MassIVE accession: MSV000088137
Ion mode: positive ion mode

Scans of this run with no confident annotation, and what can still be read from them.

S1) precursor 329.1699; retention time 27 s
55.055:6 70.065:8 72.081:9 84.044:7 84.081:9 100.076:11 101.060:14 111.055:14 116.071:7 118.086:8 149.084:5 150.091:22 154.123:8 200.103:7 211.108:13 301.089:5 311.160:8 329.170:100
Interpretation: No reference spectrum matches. Tentative formulas, best first: C15H25N2O6+, score 0.84. Top candidate: [M+H]+ of C15H24N2O6. Under C15H25N2O6+: assigned ions: 311.160 C15H23N2O5+, 211.108 C10H15N2O3+, 154.123 C9H16NO+, 150.091 C9H12NO+, 118.086 C5H12NO2+, 116.071 C5H10NO2+, 111.055 C5H7N2O+, 101.060 C5H9O2+, 100.076 C5H10NO+, 84.081 C5H10N+, 84.044 C4H6NO+, 72.081 C4H10N+, 70.065 C4H8N+, 55.055 C4H7+. Precursor loses H2O to 311.160.

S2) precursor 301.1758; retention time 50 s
70.065:6[C4H8N+] 72.081:23[C4H10N+] 86.096:33[C5H12N+] 112.076:5[C6H10NO+] 116.071:8[C5H10NO2+] 126.092:15[C7H12NO+] 130.086:5[C6H12NO2+] 144.102:100[C7H14NO2+] 145.106:9 154.086:11[C8H12NO2+] 156.102:7[C8H14NO2+] 158.117:6[C8H16NO2+] 185.165:23[C10H21N2O+] 213.160:9[C11H21N2O2+ (loss of C3H4O3)] 238.107:5[C12H16NO4+ (loss of C2H9NO)] 243.125:17 284.092:8 301.176:55[C14H25N2O5+ (precursor)]
Interpretation: Ion C14H25N2O5+, likely [M+H]+ of C14H24N2O5; structure open.

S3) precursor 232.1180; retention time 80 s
72.081:31[C4H10N+] 73.011:70 81.034:48[C5H5O+] 83.049:14[C5H7O+] 85.028:17[C4H5O2+] 97.065:14[C6H9O+] 99.044:15[C5H7O2+] 100.076:100[C5H10NO+] 101.060:57[C5H9O2+] 113.060:36[C6H9O2+] 136.076:23[C8H10NO+ (loss of C2H8O4)] 151.076:29[C9H11O2+ (loss of CH7NO3)] 151.100:18[C9H13NO+•] 155.070:22[C8H11O3+ (loss of C2H7NO2)] 168.102:60[C9H14NO2+ (loss of CH2O2 + H2O)] 196.097:23[C10H14NO3+ (loss of 2 H2O)] 197.082:21[C10H13O4+ (loss of H2O + NH3)] 214.108:36[C10H16NO4+ (loss of H2O)]
Interpretation: Ion C10H18NO5+, likely [M+H]+ of C10H17NO5; structure open.

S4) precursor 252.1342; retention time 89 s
55.055:6[C4H7+] 72.081:12[C4H10N+] 87.044:8[C4H7O2+] 91.888:6 123.092:29[C7H11N2+] 136.075:8[C8H10NO+] 152.071:6[C8H10NO2+] 205.087:5 206.082:6[C11H12NO3+ (loss of CH6N2)] 207.065:7 208.097:6[C11H14NO3+ (loss of CH4N2)] 211.083:9 229.928:6 234.113:10 234.124:8[C12H16N3O2+ (loss of H2O)] 234.161:6 235.060:14 252.134:100[C12H18N3O3+ (precursor)]
Interpretation: Best ion formula, uncertain: C12H18N3O3+. Another ion of the same compound would help confirm this.

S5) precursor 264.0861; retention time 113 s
56.050:5[C3H6N+] 80.050:10[C5H6N+] 86.097:7 91.890:7 104.053:18 116.071:7[C5H10NO2+] 149.995:5 175.076:7[C11H11O2+ (loss of C2H3NO3)] 204.066:100[C11H10NO3+ (loss of C2H4O2)] 205.069:22 220.097:5[C12H14NO3+ (loss of CO2)] 246.077:21[C13H12NO4+ (loss of H2O)] 246.148:5 247.081:6 247.095:7 248.128:6 255.821:5 264.087:19[C13H14NO5+ (precursor)]
Interpretation: Ion C13H14NO5+, likely [M+H]+ of C13H13NO5; structure open.

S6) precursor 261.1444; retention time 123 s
81.034:51[C5H5O+] 86.097:8[C5H12N+] 87.044:7[C4H7O2+] 99.044:6[C5H7O2+] 100.039:7[C4H6NO2+] 100.076:100[C5H10NO+] 101.060:27[C5H9O2+] 101.079:6 118.086:31[C5H12NO2+] 146.045:10[C5H8NO4+] 152.071:7[C8H10NO2+] 170.118:7[C9H16NO2+ (loss of C2H5NO3)] 176.071:7[C10H10NO2+ (loss of CH11NO3)] 227.092:6 227.128:8 245.090:13 245.129:7 261.145:6[C11H21N2O5+ (precursor)]
Interpretation: Ion C11H21N2O5+, likely [M+H]+ of C11H20N2O5; structure open.

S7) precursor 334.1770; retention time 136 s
70.065:1[C4H8N+] 84.044:2[C4H6NO+] 86.096:1[C5H12N+] 87.044:2[C4H7O2+] 113.058:4 114.066:9[C4H8N3O+] 120.081:2[C8H10N+] 146.092:2[C5H12N3O2+] 161.096:4[C11H13O+] 180.102:7[C10H14NO2+] 181.085:5[C8H11N3O2+•] 182.093:4[C8H12N3O2+] 198.088:1[C8H12N3O3+] 199.095:28[C8H13N3O3+•] 200.104:10[C8H14N3O3+] 248.139:5[C13H18N3O2+ (loss of C4H6O2)] 316.166:4[C17H22N3O3+ (loss of H2O)] 334.176:100[C17H24N3O4+ (precursor)]
Interpretation: Best ion formula, uncertain: C17H24N3O4+.

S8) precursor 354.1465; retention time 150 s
70.065:16[C4H8N+] 72.081:18[C4H10N+] 81.034:18[C5H5O+] 84.081:15[C5H10N+] 86.096:15[C5H12N+] 98.096:100[C6H12N+] 114.092:13[C6H12NO+] 120.081:15[C8H10N+] 130.065:28[C9H8N+] 150.055:47[C8H8NO2+] 152.071:40[C8H10NO2+] 163.087:19[C9H11N2O+] 181.170:65 193.170:35 211.180:16 225.087:27[C10H13N2O4+] 237.159:47 281.129:25[C17H17N2O2+ (loss of C2H3NO2)]
Interpretation: Best ion formula, uncertain: C19H20N3O4+.
Chance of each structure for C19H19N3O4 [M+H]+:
- Cc1ncc(CO)c(C2NC(C(=O)O)Cc3c2[nH]c2ccccc32)c1O: 0.44
- not listed: 0.56
